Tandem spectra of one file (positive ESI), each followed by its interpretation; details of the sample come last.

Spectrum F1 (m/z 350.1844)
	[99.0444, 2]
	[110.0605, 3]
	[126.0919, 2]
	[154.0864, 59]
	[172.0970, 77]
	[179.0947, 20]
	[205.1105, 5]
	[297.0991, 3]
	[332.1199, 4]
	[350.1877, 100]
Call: Fragments with one fitting formula: 172.0970 C8H14NO3+, 154.0864 C8H12NO2+. Observed at 72 s.

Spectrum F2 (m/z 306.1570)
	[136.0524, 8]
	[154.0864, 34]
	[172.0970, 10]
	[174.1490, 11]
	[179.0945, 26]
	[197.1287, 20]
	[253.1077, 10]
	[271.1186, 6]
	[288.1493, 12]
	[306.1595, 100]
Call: Tentative formulas, best first: C12H25N3O4P+ (score 0.09, explains 74%). Fragments with one fitting formula: 174.1490 C9H20NO2+, 172.0970 C8H14NO3+, 154.0864 C8H12NO2+. Observed at 74 s.

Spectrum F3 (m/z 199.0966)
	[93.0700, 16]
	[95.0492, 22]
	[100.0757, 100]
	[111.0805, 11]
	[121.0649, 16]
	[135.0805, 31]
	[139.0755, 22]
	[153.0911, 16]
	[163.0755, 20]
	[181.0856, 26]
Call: C10H15O4+; most likely C10H14O4 as [M+H]+. No structure assigned. Observed at 77 s.
Fragment ions: 181.0856: C10H13O3+ (loss of H2O) | 163.0755: C10H11O2+ (loss of 2 H2O) | 153.0911: C9H13O2+ (loss of CH2O2) | 139.0755: C8H11O2+ (loss of C2H4O2) | 121.0649: C8H9O+ (loss of C2H6O3) | 111.0805: C7H11O+ (loss of C3H4O3) | 95.0492: C6H7O+ | 93.0700: C7H9+

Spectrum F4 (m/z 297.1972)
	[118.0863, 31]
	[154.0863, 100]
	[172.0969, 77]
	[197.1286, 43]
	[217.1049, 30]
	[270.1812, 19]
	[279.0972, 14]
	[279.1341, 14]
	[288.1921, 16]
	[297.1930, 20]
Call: Fragments with one fitting formula: 118.0863 C5H12NO2+. Observed at 81 s.

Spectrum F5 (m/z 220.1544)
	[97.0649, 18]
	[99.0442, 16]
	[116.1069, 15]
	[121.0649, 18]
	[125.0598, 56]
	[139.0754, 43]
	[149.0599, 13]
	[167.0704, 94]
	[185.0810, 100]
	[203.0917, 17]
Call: Tentative composition C10H22NO4+. Observed at 85 s.

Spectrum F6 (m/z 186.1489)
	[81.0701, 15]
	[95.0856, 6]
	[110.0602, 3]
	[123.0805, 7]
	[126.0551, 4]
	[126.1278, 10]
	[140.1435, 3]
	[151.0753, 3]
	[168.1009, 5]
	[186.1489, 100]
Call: C10H20NO2+; most likely C10H19NO2 as [M+H]+. No structure assigned. Observed at 86 s.
Fragment ions: 186.1489: C10H20NO2+ precursor | 140.1435: C9H18N+ (loss of CH2O2) | 126.1278: C8H16N+ (loss of C2H4O2) | 95.0856: C7H11+ (loss of C3H9NO2) | 81.0701: C6H9+

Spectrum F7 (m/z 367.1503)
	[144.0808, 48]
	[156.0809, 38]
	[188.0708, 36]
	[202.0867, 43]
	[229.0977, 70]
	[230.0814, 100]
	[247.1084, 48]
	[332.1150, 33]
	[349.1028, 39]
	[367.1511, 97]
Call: Likely 1-beta-D-Glucopyranosyl-L-tryptophan, NC(Cc1cn(C2OC(CO)C(O)C(O)C2O)c2ccccc12)C(=O)O or a close isomer (C17H22N2O7, [M+H]+). Observed at 87 s.
Ranked candidates for C17H22N2O7 [M+H]+: Tryptophan 2-C-mannoside, NC(Cc1c(C2OC(CO)C(O)C(O)C2O)[nH]c2ccccc12)C(=O)O: 30% | O=C(O)C1Cc2c([nH]c3ccccc23)C(C(O)C(O)C(O)C(O)CO)N1: 12% | 1-beta-D-Glucopyranosyl-L-tryptophan, NC(Cc1cn(C2OC(CO)C(O)C(O)C2O)c2ccccc12)C(=O)O: 10% | none of these: 48%
Fragment ions: 367.1511: C17H23N2O7+ precursor | 247.1084: C13H15N2O3+ | 230.0814: C13H12NO3+ | 229.0977: C13H13N2O2+ | 202.0867: C12H12NO2+ | 188.0708: C11H10NO2+ | 156.0809: C11H10N+ | 144.0808: C10H10N+

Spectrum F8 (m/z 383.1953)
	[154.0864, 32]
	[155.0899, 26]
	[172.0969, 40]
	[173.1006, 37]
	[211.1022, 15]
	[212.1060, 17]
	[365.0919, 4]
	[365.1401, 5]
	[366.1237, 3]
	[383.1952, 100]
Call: Fragments with one fitting formula: 172.0969 C8H14NO3+, 154.0864 C8H12NO2+. Observed at 89 s.

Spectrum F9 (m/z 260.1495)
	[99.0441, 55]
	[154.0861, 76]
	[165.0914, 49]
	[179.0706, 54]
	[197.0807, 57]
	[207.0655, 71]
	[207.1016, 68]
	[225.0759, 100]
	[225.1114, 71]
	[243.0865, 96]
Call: Tentative composition C12H22NO5+. Observed at 93 s.
Fragment ions: 225.1114: C12H17O4+ (loss of H2O + NH3) | 207.1016: C12H15O3+ (loss of 2 H2O + NH3) | 197.0807: C10H13O4+ (loss of C2H9NO) | 179.0706: C10H11O3+ (loss of C2H11NO2) | 154.0861: C8H12NO2+ | 99.0441: C5H7O2+

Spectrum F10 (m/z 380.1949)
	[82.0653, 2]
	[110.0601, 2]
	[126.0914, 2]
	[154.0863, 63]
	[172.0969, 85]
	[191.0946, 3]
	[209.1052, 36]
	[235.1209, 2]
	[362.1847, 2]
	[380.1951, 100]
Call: Tentative formulas, best first: C16H31ClN3O5+ (score 0.14, explains 100%). Fragments with one fitting formula: 172.0969 C8H14NO3+, 154.0863 C8H12NO2+. Observed at 93 s.

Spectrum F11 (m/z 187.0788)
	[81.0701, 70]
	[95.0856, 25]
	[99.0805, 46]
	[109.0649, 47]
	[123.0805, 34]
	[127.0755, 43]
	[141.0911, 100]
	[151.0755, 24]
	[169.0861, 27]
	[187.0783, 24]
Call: Tentative composition C9H15O2S+. Observed at 97 s.
Fragment ions: 187.0783: C9H15O2S+ precursor | 151.0755: C9H11O2+ (loss of H4S) | 141.0911: C8H13O2+ (loss of CH2S) | 127.0755: C7H11O2+ (loss of C2H4S) | 109.0649: C7H9O+ (loss of C2H6OS) | 99.0805: C6H11O+ (loss of C3H4OS) | 95.0856: C7H11+ (loss of C2H4O2S) | 81.0701: C6H9+

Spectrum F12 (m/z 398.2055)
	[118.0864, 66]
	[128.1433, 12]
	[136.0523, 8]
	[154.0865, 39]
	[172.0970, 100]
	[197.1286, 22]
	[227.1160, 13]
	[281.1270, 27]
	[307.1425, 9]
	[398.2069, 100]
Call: Fragments with one fitting formula: 172.0970 C8H14NO3+, 154.0865 C8H12NO2+, 128.1433 C8H18N+, 118.0864 C5H12NO2+. Observed at 101 s.

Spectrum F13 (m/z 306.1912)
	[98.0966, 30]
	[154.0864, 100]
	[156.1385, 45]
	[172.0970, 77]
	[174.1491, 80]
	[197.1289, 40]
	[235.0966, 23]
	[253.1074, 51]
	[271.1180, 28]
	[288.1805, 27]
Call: Tentative formulas, best first: C14H28NO6+ (score 0.88, explains 71%). The first would be C14H27NO6 as [M+H]+. If C14H28NO6+: assigned ions: 288.1805 C14H26NO5+, 174.1491 C9H20NO2+, 172.0970 C8H14NO3+, 156.1385 C9H18NO+, 154.0864 C8H12NO2+, 98.0966 C6H12N+. Precursor loses H2O to 288.1805, C5H8O4 to 174.1491. Observed at 104 s.

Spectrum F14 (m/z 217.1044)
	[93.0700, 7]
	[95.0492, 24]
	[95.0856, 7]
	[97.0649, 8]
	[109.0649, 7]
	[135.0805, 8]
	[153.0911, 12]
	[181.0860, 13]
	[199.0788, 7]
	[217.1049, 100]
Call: Fragments with one fitting formula: 93.0700 C7H9+. Observed at 105 s.

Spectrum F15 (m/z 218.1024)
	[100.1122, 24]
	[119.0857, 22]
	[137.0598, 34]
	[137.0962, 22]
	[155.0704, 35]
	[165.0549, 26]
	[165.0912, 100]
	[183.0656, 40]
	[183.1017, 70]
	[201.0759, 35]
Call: Tentative composition C9H16NO5+. Observed at 110 s.
Fragment ions: 201.0759: C9H13O5+ (loss of NH3) | 183.0656: C9H11O4+ (loss of H2O + NH3) | 165.0549: C9H9O3+ (loss of 2 H2O + NH3) | 155.0704: C8H11O3+ (loss of CH5NO2) | 137.0598: C8H9O2+ (loss of CH7NO3)

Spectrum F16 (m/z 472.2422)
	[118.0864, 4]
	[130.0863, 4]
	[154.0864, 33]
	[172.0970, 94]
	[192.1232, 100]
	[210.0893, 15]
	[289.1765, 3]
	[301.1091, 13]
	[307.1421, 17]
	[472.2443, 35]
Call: Fragments with one fitting formula: 172.0970 C8H14NO3+, 154.0864 C8H12NO2+. Observed at 112 s.

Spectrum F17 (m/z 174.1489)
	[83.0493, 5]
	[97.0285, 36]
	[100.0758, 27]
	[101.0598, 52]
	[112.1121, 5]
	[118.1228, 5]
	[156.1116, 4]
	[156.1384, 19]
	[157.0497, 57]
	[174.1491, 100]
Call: C9H20NO2+; most likely C9H19NO2 as [M+H]+. No structure assigned. Observed at 114 s.
Fragment ions: 174.1491: C9H20NO2+ precursor | 156.1384: C9H18NO+ (loss of H2O) | 118.1228: C6H16NO+ (loss of C3H4O) | 112.1121: C7H14N+ (loss of C2H6O2) | 101.0598: C5H9O2+ (loss of C4H11N) | 100.0758: C5H10NO+ (loss of C4H10O) | 83.0493: C5H7O+ (loss of C4H13NO)

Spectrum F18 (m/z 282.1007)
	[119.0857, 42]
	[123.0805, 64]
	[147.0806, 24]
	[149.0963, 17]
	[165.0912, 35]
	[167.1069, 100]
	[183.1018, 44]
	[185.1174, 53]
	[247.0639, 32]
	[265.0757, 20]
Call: C10H20NO6S+; most likely C10H16O6S as [M+NH4]+. No structure assigned. Observed at 117 s.
Fragment ions: 247.0639: C10H15O5S+ (loss of H2O + NH3) | 185.1174: C10H17O3+ (loss of H3NO3S) | 183.1018: C10H15O3+ (loss of H5NO3S) | 147.0806: C10H11O+ | 119.0857: C9H11+

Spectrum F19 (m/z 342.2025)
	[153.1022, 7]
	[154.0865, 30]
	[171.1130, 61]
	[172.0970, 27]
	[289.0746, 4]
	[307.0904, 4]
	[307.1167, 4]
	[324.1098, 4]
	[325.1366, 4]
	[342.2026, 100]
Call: Tentative composition C16H28N3O5+. Observed at 118 s.
Fragment ions: 342.2026: C16H28N3O5+ precursor | 172.0970: C8H14NO3+ | 171.1130: C8H15N2O2+ | 154.0865: C8H12NO2+ | 153.1022: C8H13N2O+

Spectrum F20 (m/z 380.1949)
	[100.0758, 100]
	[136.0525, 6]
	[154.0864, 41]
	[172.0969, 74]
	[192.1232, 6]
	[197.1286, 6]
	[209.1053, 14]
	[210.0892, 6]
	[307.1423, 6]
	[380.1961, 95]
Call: Tentative formulas, best first: C16H31ClN3O5+ (score 0.09, explains 92%). Fragments with one fitting formula: 172.0969 C8H14NO3+, 154.0864 C8H12NO2+, 100.0758 C5H10NO+. Observed at 123 s.

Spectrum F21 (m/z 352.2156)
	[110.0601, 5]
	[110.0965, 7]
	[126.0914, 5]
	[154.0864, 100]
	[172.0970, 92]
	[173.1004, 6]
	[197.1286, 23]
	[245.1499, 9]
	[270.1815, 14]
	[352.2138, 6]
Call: Tentative formulas, best first: C16H34NO5S+ (score 0.14, explains 53%). Fragments with one fitting formula: 126.0914 C7H12NO+, 110.0965 C7H12N+, 110.0601 C6H8NO+. Observed at 127 s.

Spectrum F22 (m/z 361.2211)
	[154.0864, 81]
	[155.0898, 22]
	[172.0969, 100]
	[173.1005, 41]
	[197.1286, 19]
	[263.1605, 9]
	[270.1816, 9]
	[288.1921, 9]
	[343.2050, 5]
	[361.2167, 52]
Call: Fragments with one fitting formula: 172.0969 C8H14NO3+, 154.0864 C8H12NO2+. Observed at 129 s.

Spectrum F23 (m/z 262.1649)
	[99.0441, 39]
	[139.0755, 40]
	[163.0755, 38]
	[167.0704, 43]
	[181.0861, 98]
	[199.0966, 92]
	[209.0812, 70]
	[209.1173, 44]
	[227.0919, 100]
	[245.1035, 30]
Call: C12H24NO5+; most likely C12H20O5 as [M+NH4]+. No structure assigned. A better scan would help confirm this. Observed at 133 s.
Fragment ions: 209.1173: C12H17O3+ (loss of 2 H2O + NH3) | 199.0966: C10H15O4+ (loss of C2H9NO) | 181.0861: C10H13O3+ (loss of C2H11NO2) | 167.0704: C9H11O3+ (loss of C3H13NO2) | 163.0755: C10H11O2+ (loss of C2H13NO3) | 139.0755: C8H11O2+ | 99.0441: C5H7O2+

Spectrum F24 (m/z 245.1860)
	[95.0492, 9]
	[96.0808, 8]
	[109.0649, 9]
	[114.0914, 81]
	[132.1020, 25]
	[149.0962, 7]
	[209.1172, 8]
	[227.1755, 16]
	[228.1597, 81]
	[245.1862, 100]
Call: [M+H]+ of C12H24N2O3, probably N-(6-aminohexanoyl)-6-aminohexanoic acid, NCCCCCC(=O)NCCCCCC(=O)O. Class: Fatty Acyls. Observed at 135 s.
Ranked candidates for C12H24N2O3 [M+H]+: N-(6-aminohexanoyl)-6-aminohexanoic acid, NCCCCCC(=O)NCCCCCC(=O)O: 70% | none of these: 30%
Fragment ions: 245.1862: C12H25N2O3+ precursor | 228.1597: C12H22NO3+ (loss of NH3) | 227.1755: C12H23N2O2+ (loss of H2O) | 132.1020: C6H14NO2+ (*NCCCCCC(=O)O) | 114.0914: C6H12NO+ (*C(=O)CCCCCN) | 109.0649: C7H9O+ | 96.0808: C6H10N+ | 95.0492: C6H7O+

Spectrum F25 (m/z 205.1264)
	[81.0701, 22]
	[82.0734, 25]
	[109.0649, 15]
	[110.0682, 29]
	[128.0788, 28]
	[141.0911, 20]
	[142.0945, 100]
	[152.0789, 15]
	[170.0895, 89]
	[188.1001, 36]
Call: Ion formula C9H18NO4+; adduct and structure open. What was isolated is the M+1 isotope of that ion. Observed at 135 s.

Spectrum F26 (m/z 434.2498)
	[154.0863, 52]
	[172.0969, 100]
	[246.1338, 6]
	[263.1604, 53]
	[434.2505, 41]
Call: Tentative formulas, best first: C19H36N3O8+ (score 0.62, explains 88%). If C19H36N3O8+: main product ions: 263.1604 C11H23N2O5+, 246.1338 C11H20NO5+, 172.0969 C8H14NO3+, 154.0863 C8H12NO2+. Observed at 140 s.

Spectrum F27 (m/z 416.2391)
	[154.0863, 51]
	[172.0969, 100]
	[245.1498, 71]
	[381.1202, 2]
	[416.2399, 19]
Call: Tentative formulas, best first: C19H34N3O7+ (score 0.77, explains 86%). The first would be C19H33N3O7 as [M+H]+. If C19H34N3O7+: main product ions: 245.1498 C11H21N2O4+, 172.0969 C8H14NO3+, 154.0863 C8H12NO2+. Observed at 141 s.

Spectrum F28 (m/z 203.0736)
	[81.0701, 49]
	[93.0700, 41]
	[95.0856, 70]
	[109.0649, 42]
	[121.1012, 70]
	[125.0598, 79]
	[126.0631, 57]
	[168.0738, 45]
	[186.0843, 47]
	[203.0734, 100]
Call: Ion formula C9H15O3S+; adduct and structure open. A better scan would help confirm this. Observed at 141 s.
Fragment ions: 203.0734: C9H15O3S+ precursor | 109.0649: C7H9O+ (loss of C2H6O2S) | 95.0856: C7H11+ | 93.0700: C7H9+ | 81.0701: C6H9+

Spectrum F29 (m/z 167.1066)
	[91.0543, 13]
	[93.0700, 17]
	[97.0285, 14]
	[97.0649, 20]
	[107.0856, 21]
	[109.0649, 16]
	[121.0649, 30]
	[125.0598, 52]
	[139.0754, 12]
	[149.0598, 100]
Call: C10H15O2+; most likely C10H14O2 as [M+H]+. No structure assigned. Observed at 142 s.
Fragment ions: 139.0754: C8H11O2+ (loss of C2H4) | 121.0649: C8H9O+ (loss of C2H6O) | 109.0649: C7H9O+ (loss of C3H6O) | 107.0856: C8H11+ (loss of C2H4O2) | 97.0649: C6H9O+ (loss of C4H6O) | 97.0285: C5H5O2+ (loss of C5H10) | 93.0700: C7H9+ (loss of C3H6O2) | 91.0543: C7H7+ (loss of C3H8O2)

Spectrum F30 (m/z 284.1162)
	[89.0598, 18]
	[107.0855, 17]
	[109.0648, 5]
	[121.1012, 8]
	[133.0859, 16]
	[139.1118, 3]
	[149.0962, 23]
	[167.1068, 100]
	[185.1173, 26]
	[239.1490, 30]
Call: C10H22NO6S+; most likely C10H18O6S as [M+NH4]+. No structure assigned. Some main peaks are unassigned, so the spectrum may be mixed. Observed at 143 s.

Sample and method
Source given for the study: environmental samples
Acquired on: Q Exactive
Study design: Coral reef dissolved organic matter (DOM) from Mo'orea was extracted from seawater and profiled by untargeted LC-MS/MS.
This injection: setting: coral reef, Mo'orea; material: seawater DOM (PPL extract); method: Q Exactive LC-MS/MS, PPL extract
Data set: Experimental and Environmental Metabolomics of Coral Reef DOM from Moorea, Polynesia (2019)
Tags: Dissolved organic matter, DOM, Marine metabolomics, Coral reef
